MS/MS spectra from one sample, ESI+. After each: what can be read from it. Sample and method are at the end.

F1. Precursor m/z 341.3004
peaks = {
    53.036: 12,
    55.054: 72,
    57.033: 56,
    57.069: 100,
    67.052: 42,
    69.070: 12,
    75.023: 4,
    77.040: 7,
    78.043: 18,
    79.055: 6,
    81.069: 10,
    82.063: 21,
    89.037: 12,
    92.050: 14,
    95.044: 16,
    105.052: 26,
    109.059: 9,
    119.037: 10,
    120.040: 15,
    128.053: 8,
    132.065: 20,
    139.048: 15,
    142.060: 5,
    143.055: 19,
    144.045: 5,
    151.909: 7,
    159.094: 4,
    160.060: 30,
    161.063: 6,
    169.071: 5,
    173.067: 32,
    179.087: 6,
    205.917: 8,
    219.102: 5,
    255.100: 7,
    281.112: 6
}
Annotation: Ion formula probably C21H41O3+. A better scan would help confirm this. Retention 177 s.

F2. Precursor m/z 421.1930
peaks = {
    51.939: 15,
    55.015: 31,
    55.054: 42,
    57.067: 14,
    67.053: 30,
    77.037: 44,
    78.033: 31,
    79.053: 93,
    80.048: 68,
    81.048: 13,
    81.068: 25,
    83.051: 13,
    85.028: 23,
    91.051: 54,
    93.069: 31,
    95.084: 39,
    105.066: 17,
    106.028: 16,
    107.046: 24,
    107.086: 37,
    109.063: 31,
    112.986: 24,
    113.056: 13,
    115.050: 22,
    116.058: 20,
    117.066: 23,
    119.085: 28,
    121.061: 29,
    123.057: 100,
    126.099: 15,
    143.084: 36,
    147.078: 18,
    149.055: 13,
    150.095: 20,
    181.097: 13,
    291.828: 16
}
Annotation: Low-mass fragments fit 119.085 C9H11+, 107.086 C8H11+, 55.054 C4H7+. Retention 32 s.

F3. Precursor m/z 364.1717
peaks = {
    53.038: (14, "C4H5+"),
    57.069: (15, "C4H9+"),
    67.057: 15,
    77.040: 64,
    79.055: (43, "C6H7+"),
    82.060: 26,
    87.042: 36,
    90.048: 18,
    91.054: (100, "C7H7+"),
    92.057: 20,
    93.070: (24, "C7H9+"),
    94.041: 22,
    94.061: 21,
    105.068: (70, "C8H9+"),
    107.082: 17,
    108.056: 15,
    115.052: 31,
    117.065: 18,
    118.061: 29,
    119.070: (30, "C5H11O3+"),
    120.081: (17, "C8H10N+"),
    121.084: 15,
    128.061: 27,
    129.070: (17, "C10H9+"),
    131.082: 22,
    132.084: 18,
    133.062: 29,
    133.082: 16,
    147.061: 23,
    147.076: 18,
    150.089: 39,
    159.076: 23,
    159.099: (18, "C8H15O3+"),
    162.094: 17,
    180.085: (15, "C6H14NO5+"),
    355.144: 15
}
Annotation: Ion formula probably C19H26NO6+. Confidence 0.68. Retention 91 s.

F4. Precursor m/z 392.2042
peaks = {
    53.038: (14, "C4H5+"),
    55.054: (100, "C4H7+"),
    57.032: (23, "C3H5O+"),
    67.054: (15, "C5H7+"),
    71.046: 14,
    77.037: (39, "C6H5+"),
    79.053: (45, "C6H7+"),
    91.054: (63, "C7H7+"),
    104.055: 12,
    105.067: 46,
    106.063: (17, "C7H8N+"),
    107.069: (26, "C4H11O3+"),
    108.079: (13, "C7H10N+"),
    109.063: 18,
    115.053: (14, "C9H7+"),
    117.055: (22, "C5H9O3+"),
    117.067: 19,
    119.087: 24,
    120.088: 20,
    127.050: 16,
    128.060: 46,
    129.067: 27,
    130.076: 39,
    131.083: 32,
    132.079: (33, "C9H10N+"),
    141.051: 14,
    143.072: 23,
    144.079: 15,
    146.097: (15, "C10H12N+"),
    157.065: (15, "C11H9O+"),
    157.081: 17,
    159.076: 19,
    160.075: (32, "C10H10NO+"),
    169.041: 13,
    188.068: 14,
    189.109: 13
}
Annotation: Ion formula probably C21H30NO6+. Confidence 0.57. Retention 97 s.

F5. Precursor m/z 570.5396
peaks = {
    55.053: (12, "C4H7+"),
    56.048: (7, "C3H6N+"),
    57.070: (100, "C4H9+"),
    67.053: (16, "C5H7+"),
    69.069: (6, "C5H9+"),
    70.067: 6,
    71.085: (25, "C5H11+"),
    73.028: (7, "C3H5O2+"),
    79.053: (5, "C6H7+"),
    81.068: (12, "C6H9+"),
    82.071: 9,
    83.082: 11,
    85.099: 16,
    88.075: (9, "C4H10NO+"),
    91.055: (4, "C7H7+"),
    95.085: (5, "C7H11+"),
    97.100: (8, "C7H13+"),
    105.070: (4, "C8H9+"),
    109.100: (5, "C8H13+"),
    149.022: 7,
    158.101: 5,
    167.067: 5,
    233.103: 4,
    239.123: 4,
    308.105: 4,
    311.292: (5, "C20H39O2+"),
    370.228: 5
}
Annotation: Ion formula probably C35H72NO4+. Confidence 0.53. Retention 176 s.

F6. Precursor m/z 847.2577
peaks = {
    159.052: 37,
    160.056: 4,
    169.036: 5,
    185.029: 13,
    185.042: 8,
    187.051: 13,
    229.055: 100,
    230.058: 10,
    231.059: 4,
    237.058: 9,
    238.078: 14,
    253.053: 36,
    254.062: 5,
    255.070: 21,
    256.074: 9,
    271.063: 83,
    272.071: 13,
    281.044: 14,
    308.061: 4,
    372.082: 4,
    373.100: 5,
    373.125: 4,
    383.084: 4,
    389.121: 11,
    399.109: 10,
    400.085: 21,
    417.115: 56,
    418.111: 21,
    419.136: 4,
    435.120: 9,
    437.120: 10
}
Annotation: Ion formula probably C40H40N8NaO12+. Confidence 0.59. Retention 75 s.

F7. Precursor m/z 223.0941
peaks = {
    51.022: (64, "C4H3+"),
    53.039: (6, "C4H5+"),
    63.021: 10,
    65.038: (38, "C5H5+"),
    66.028: 4,
    68.047: 4,
    68.994: 6,
    71.046: 6,
    75.021: 8,
    77.037: (100, "C6H5+"),
    79.052: 7,
    81.036: 5,
    87.018: 12,
    89.036: 25,
    91.055: (23, "C7H7+"),
    92.059: 6,
    94.038: 6,
    95.048: (11, "C6H7O+"),
    101.038: (10, "C8H5+"),
    102.044: 5,
    103.056: 8,
    115.052: 21,
    125.039: 8,
    154.065: 4
}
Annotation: Ion formula probably C12H15O4+. Confidence 0.60. Retention 90 s.
Possible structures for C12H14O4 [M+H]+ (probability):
bis(prop-2-ynyl) hexanedioate, C#CCOC(=O)CCCCC(=O)OCC#C 0.19
bis(prop-2-ynyl) 2-ethylbutanedioate, C#CCOC(=O)CC(CC)C(=O)OCC#C 0.04
none of these 0.77

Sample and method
Sample origin: Antarctic bacteria
Mass spectrometer: Agilent QTOF
Preparation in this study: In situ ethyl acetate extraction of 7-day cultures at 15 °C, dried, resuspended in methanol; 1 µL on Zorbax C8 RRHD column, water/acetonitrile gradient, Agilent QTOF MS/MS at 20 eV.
Medium: ES
Data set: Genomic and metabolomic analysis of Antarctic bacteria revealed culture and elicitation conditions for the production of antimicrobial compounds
